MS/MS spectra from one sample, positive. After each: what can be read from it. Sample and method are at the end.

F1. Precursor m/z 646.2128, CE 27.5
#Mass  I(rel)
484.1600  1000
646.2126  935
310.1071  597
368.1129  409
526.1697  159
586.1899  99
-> Neutral losses: C6H10O5 to 484.1600. Candidate ion formulas, none certain: C31H36NO14+ (score 0.76, explains 98%). If C31H36NO14+: main product ions: 586.1899 C29H32NO12+, 526.1697 C27H28NO10+, 484.1600 C25H26NO9+, 368.1129 C20H18NO6+, 310.1071 C18H16NO4+.

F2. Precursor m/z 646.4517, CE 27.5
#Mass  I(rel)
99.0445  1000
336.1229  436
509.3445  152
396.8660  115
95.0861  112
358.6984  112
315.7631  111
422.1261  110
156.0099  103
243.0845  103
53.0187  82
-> Small ions: 99.0445 C5H7O2+, 95.0861 C7H11+.

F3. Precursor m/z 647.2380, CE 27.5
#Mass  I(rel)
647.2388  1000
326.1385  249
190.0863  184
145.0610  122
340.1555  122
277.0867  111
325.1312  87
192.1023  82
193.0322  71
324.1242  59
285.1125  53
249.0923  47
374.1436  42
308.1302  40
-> Small ions: 145.0610 C5H9N2O3+.

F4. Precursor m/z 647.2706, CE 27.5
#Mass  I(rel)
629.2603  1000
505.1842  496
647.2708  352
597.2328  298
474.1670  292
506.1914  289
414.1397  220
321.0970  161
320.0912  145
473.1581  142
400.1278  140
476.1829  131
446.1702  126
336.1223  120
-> Neutral losses: H2O to 629.2603. Candidate ion formulas, none certain: C34H39N4O9+ (score 0.26, explains 100%).

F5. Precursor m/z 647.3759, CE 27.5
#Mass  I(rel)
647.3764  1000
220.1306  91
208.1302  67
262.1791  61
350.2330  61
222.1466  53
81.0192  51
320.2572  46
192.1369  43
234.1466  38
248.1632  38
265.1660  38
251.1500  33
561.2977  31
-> No annotation.

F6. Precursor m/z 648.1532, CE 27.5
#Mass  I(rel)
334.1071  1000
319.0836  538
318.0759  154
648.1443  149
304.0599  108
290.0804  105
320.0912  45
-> Candidate ion formulas, none certain: C27H31NNaO16+ (score 0.55, explains 100%); C22H35NO19P+ (score 0.33, explains 100%). The first would be C27H31NO16 as [M+Na]+. If C27H31NNaO16+: main product ions: 334.1071 C20H16NO4+, 320.0912 C19H14NO4+, 318.0759 C19H12NO4+, 304.0599 C18H10NO4+, 290.0804 C18H12NO3+.

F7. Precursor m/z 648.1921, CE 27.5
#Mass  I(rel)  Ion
324.0866  1000  C18H14NO5+
648.1925  389  C30H34NO15+ (precursor)
486.1403  78  C24H24NO10+
-> Tentative composition C30H34NO15+. (p = 0.83).

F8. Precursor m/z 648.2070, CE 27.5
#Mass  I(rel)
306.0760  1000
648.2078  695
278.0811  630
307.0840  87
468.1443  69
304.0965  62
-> Candidate ion formulas, none certain: C34H34NO12+ (score 0.56, explains 100%). If C34H34NO12+: fragment formulas: 468.1443 C28H22NO6+, 306.0760 C18H12NO4+, 304.0965 C19H14NO3+, 278.0811 C17H12NO3+.

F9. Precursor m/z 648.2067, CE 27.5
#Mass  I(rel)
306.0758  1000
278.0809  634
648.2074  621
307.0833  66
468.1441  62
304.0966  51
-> Candidate ion formulas, none certain: C34H34NO12+ (score 0.45, explains 100%).

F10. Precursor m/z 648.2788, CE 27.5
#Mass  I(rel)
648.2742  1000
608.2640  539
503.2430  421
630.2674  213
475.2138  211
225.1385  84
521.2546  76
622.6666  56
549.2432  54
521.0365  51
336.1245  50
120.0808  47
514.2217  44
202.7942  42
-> Neutral losses: H2O to 630.2674. Small ions: 120.0808 C8H10N+. Candidate ion formulas, none certain: C24H52NNaO13PS+ (score 0.20, explains 73%).

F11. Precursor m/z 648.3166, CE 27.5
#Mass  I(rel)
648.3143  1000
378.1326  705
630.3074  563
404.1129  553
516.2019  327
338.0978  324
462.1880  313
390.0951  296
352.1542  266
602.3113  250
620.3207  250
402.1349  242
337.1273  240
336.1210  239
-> Neutral losses: H2O to 630.3074, CO to 620.3207, CH2O2 to 602.3113. Candidate ion formulas, none certain: C37H46NO9+ (score 0.87, explains 92%). If C37H46NO9+: fragments: 630.3074 C37H44NO8+, 620.3207 C36H46NO8+, 602.3113 C36H44NO7+, 516.2019 C30H30NO7+, 404.1129 C23H18NO6+, 402.1349 C24H20NO5+, 378.1326 C22H20NO5+, 352.1542 C21H22NO4+, 337.1273 C17H21O7+.

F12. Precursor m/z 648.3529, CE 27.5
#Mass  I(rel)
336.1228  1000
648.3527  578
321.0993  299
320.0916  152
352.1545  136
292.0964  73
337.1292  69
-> Candidate ion formulas, none certain: C38H50NO8+ (score 0.57, explains 100%). The first would be C38H49NO8 as [M+H]+. If C38H50NO8+: fragment formulas: 352.1545 C21H22NO4+, 336.1228 C20H18NO4+, 320.0916 C19H14NO4+, 292.0964 C18H14NO3+.

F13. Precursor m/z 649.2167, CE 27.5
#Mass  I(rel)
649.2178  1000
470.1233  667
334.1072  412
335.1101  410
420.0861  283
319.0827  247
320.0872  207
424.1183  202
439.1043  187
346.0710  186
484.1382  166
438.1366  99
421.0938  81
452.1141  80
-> Candidate ion formulas, none certain: C23H38N4NaO16+ (score 0.23, explains 100%).

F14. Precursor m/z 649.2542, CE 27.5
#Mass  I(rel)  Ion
649.2542  1000  C38H37N2O8+ (precursor)
470.1599  196  C28H24NO6+
456.1440  106  C27H22NO6+
486.1912  103  C29H28NO6+
482.1229  100  C28H20NO7+
471.1682  99  C28H25NO6+•
452.1497  94  C28H22NO5+
633.2238  80  C37H33N2O8+
496.1388  74  C29H22NO7+
497.1462  74  C29H23NO7+•
512.1700  70  C30H26NO7+
320.0895  67  C16H16O7+•
619.2049  59
468.1426  53  C28H22NO6+
-> Tentative composition C38H37N2O8+. (p = 0.65).

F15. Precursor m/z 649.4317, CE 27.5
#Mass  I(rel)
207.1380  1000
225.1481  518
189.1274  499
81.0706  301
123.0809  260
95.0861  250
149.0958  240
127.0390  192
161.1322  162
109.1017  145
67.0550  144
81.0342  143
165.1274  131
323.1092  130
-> Candidate ion formulas, none certain: C37H61O9+ (score 0.72, explains 79%). The first would be C37H60O9 as [M+H]+. If C37H61O9+: peaks explained: 225.1481 C13H21O3+, 207.1380 C13H19O2+, 189.1274 C13H17O+, 165.1274 C11H17O+, 161.1322 C12H17+, 149.0958 C10H13O+, 127.0390 C6H7O3+, 123.0809 C8H11O+, 109.1017 C8H13+, 95.0861 C7H11+, 81.0706 C6H9+, 81.0342 C5H5O+, 67.0550 C5H7+.

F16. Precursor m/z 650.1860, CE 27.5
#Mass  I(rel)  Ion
320.0916  1000  C19H14NO4+
650.1871  345  C33H32NO13+ (precursor)
292.0965  120  C18H14NO3+
308.0916  112  C18H14NO4+
151.0390  78  C8H7O3+
-> Tentative composition C33H32NO13+. (p = 0.52).

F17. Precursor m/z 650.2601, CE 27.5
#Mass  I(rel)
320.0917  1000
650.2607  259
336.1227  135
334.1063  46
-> Candidate ion formulas, none certain: C35H40NO11+ (score 0.45, explains 94%).

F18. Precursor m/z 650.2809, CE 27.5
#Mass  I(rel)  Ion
151.0755  1000  C9H11O2+
325.1434  475  C20H21O4+
265.1222  304  C18H17O2+
175.0755  283  C11H11O2+
334.1074  245  C20H16NO4+
320.0912  220  C19H14NO4+
336.1217  212  C17H20O7+•
187.0754  200  C12H11O2+
355.1534  146  C21H23O5+
293.1169  131  C19H17O3+
161.0596  130  C10H9O2+
319.0837  127  C19H13NO4+•
337.1440  104  C21H21O4+
294.1249  86
-> Tentative composition C32H44NO13+. (p = 0.60).

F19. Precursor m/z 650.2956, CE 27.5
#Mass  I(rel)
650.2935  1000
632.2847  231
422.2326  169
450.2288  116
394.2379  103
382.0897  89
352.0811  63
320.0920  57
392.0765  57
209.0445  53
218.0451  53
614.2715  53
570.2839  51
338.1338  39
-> Neutral losses: H2O to 632.2847. Candidate ion formulas, none certain: C36H44NO10+ (score 0.85, explains 91%). If C36H44NO10+: assigned ions: 632.2847 C36H42NO9+, 570.2839 C35H40NO6+, 450.2288 C27H32NO5+, 422.2326 C26H32NO4+, 394.2379 C25H32NO3+, 392.0765 C21H14NO7+, 352.0811 C19H14NO6+, 320.0920 C19H14NO4+, 218.0451 C11H8NO4+, 209.0445 C10H9O5+.

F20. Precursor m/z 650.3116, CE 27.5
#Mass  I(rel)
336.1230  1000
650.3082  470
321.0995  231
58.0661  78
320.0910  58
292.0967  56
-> Candidate ion formulas, none certain: C40H44NO7+ (score 0.48, explains 84%).

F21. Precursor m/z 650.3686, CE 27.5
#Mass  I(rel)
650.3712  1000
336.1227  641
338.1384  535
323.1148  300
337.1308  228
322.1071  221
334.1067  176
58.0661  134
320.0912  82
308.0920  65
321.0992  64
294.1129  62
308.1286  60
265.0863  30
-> Candidate ion formulas, none certain: C38H52NO8+ (score 0.46, explains 90%).

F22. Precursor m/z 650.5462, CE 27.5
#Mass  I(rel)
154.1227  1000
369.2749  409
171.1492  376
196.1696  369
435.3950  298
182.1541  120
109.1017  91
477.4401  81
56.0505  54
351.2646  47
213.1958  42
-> Small ions: 171.1492 C9H19N2O+, 154.1227 C9H16NO+, 109.1017 C8H13+. Candidate ion formulas, none certain: C38H72N3O5+ (score 0.12, explains 94%).

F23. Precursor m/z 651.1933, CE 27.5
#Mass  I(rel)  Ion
301.0705  1000  C16H13O6+
85.0291  332  C4H5O2+
171.0652  229  C8H11O4+
83.0499  167  C5H7O+
286.0468  121  C15H10O6+•
189.0758  106  C8H13O5+
463.1230  104  C22H23O11+
111.0444  80  C6H7O2+
651.1907  58  C30H35O16+ (precursor)
129.0548  48  C6H9O3+
-> Likely formula C30H34O16 ([M+H]+, ion C30H35O16+). Class: Flavonoids. (p = 0.81).

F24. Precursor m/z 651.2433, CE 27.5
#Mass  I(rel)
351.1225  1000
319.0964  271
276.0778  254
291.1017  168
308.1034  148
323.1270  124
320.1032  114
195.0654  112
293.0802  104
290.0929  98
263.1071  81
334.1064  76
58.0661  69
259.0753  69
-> Candidate ion formulas, none certain: C35H39O12+ (score 0.64, explains 96%). The first would be C35H38O12 as [M+H]+. If C35H39O12+: peaks explained: 351.1225 C21H19O5+, 323.1270 C20H19O4+, 319.0964 C20H15O4+, 293.0802 C18H13O4+, 291.1017 C19H15O3+, 263.1071 C18H15O2+, 259.0753 C18H11O2+, 195.0654 C10H11O4+.

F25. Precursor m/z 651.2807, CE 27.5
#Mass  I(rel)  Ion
651.2811  1000  C37H39N4O7+ (precursor)
559.2349  226  C34H31N4O4+
531.2405  205  C33H31N4O3+
619.2535  150  C36H35N4O6+
591.2592  74  C35H35N4O5+
517.2237  63
459.2144  58  C24H31N2O7+
563.2233  51
518.2316  47
458.2105  45
499.2142  36  C32H27N4O2+
533.2539  36
472.2273  35  C33H30NO2+
549.2417  34
-> Tentative composition C37H39N4O7+. (p = 0.60).

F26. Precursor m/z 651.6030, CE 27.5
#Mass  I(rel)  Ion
326.3052  1000  C20H40NO2+
95.0862  993  C7H11+
81.0706  949  C6H9+
308.2945  908  C20H38NO+
69.0707  718  C5H9+
83.0863  635  C6H11+
67.0552  483  C5H7+
97.1016  465  C7H13+
109.1018  387  C8H13+
121.1013  382  C9H13+
291.2681  367  C20H35O+
57.0708  362  C4H9+
147.1169  315  C11H15+
133.1009  308  C10H13+
-> Tentative composition C40H79N2O4+. (p = 0.81).

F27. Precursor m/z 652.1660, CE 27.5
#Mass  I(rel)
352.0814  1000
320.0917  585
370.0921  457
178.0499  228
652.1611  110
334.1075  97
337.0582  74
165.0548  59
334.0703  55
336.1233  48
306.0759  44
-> Candidate ion formulas, none certain: C32H30NO14+ (score 0.71, explains 98%). If C32H30NO14+: assigned ions: 370.0921 C19H16NO7+, 352.0814 C19H14NO6+, 336.1233 C20H18NO4+, 334.1075 C20H16NO4+, 334.0703 C19H12NO5+, 320.0917 C19H14NO4+, 306.0759 C18H12NO4+, 178.0499 C9H8NO3+, 165.0548 C9H9O3+.

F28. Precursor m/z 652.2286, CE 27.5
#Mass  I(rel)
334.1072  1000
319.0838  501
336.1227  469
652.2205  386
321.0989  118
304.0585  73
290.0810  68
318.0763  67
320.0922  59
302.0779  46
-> Candidate ion formulas, none certain: C36H34N3O9+ (score 0.13, explains 100%).

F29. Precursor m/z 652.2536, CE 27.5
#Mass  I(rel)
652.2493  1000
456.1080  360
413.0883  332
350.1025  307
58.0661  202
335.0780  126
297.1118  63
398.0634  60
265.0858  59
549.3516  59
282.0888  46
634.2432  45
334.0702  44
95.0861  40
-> Neutral losses: H2O to 634.2432. Candidate ion formulas, none certain: C38H38NO9+ (score 0.70, explains 79%). The first would be C38H37NO9 as [M+H]+. If C38H38NO9+: peaks explained: 634.2432 C38H36NO8+, 456.1080 C26H18NO7+, 413.0883 C21H17O9+, 350.1025 C20H16NO5+, 334.0702 C19H12NO5+, 297.1118 C18H17O4+, 265.0858 C17H13O3+, 95.0861 C7H11+, 58.0661 C3H8N+.

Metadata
Species named by the depositors: Coptis chinensis
Acquired on: Q Exactive
Title: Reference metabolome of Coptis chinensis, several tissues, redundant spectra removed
